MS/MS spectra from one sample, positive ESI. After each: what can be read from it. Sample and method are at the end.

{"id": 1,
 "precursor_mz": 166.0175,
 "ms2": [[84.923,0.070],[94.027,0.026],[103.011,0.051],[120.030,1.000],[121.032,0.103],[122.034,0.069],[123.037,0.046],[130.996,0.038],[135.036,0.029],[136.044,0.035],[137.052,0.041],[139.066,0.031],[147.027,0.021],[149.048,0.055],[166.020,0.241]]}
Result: No confident match or formula. RT 3.8 min.

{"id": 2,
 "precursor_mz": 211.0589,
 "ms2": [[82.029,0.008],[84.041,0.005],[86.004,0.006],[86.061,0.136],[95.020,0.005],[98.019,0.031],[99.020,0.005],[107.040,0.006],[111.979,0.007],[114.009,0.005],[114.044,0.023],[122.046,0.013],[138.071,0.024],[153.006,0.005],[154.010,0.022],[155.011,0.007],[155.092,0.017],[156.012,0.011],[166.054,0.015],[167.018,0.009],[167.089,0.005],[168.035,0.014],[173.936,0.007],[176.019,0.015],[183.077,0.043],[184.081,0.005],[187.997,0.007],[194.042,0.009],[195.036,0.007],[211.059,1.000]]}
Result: Small ions: 82.029 C4H4NO+. RT 3.9 min.

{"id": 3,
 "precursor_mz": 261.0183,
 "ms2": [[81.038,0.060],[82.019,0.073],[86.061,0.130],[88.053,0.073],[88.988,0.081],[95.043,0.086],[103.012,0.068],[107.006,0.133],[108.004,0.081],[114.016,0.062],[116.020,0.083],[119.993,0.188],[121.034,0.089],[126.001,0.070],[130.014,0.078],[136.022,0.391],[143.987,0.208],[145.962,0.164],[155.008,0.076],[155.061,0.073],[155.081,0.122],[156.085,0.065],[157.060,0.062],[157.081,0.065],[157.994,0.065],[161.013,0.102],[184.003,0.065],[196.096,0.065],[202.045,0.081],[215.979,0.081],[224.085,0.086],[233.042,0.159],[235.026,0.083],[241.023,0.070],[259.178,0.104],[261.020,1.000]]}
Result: Small ions: 86.061 C4H8NO+. Ranked ion formulas (unconfirmed): C8H9N2O6S+ 0.10. RT 3.9 min.

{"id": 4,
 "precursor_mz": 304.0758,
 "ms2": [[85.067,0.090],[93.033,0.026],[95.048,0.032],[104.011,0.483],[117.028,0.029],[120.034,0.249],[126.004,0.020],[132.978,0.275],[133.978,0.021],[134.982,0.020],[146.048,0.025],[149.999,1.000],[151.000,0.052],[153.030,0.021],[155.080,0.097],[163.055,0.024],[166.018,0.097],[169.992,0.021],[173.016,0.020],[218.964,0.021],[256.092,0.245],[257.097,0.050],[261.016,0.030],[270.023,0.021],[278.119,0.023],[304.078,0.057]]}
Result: Ranked ion formulas (unconfirmed): C14H14N3O3S+ 0.55. Top candidate: [M+H]+ of C14H13N3O3S. RT 4.1 min.

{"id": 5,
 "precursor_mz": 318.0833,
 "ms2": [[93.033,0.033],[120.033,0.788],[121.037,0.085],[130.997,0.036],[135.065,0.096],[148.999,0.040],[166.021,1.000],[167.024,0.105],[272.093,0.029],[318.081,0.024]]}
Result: Unknown. RT 4.1 min.

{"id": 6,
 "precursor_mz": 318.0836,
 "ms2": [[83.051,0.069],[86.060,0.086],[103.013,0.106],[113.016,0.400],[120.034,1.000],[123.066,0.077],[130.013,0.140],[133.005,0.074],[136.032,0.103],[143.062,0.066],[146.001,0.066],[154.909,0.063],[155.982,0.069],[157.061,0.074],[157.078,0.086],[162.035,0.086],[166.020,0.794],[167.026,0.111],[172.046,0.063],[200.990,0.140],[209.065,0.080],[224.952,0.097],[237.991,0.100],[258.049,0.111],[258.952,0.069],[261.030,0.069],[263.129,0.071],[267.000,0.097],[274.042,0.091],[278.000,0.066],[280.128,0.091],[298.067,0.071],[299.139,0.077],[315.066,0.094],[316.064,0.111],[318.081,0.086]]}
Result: Small ions: 86.060 C4H8NO+, 83.051 C5H7O+. RT 4.1 min.

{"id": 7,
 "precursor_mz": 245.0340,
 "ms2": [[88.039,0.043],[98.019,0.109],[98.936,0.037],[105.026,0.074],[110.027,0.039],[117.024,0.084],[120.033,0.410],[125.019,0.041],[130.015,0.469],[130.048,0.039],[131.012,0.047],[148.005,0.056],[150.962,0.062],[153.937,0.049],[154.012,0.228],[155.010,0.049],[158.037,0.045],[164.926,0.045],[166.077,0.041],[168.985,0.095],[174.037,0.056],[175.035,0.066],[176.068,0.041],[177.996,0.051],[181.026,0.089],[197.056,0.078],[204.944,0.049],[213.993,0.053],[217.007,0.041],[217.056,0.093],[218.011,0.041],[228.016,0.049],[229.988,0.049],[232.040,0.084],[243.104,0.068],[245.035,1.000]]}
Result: Precursor loses CH5N to 213.993. Small ions: 88.039 C3H6NO2+. RT 4.2 min.

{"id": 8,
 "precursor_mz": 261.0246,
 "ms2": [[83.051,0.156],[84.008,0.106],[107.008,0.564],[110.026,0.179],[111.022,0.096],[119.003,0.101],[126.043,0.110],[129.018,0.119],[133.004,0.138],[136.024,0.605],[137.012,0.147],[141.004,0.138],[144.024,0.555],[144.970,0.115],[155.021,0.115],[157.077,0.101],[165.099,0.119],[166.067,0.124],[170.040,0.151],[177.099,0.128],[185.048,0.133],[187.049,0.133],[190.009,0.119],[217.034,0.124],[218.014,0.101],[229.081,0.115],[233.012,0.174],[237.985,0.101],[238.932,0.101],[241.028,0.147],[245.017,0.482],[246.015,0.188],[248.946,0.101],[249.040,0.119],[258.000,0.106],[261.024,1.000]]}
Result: Precursor loses CO2 to 217.034. Small ions: 84.008 C3H2NO2+. RT 4.2 min.

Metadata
Source given for the study: Escherichia coli
Mass spectrometer: maXis 4G
Extract: solid-phase extraction, methanol eluate
Medium: tryptic soy broth
Material: culture supernatant
Title: AMG Bloom Attack
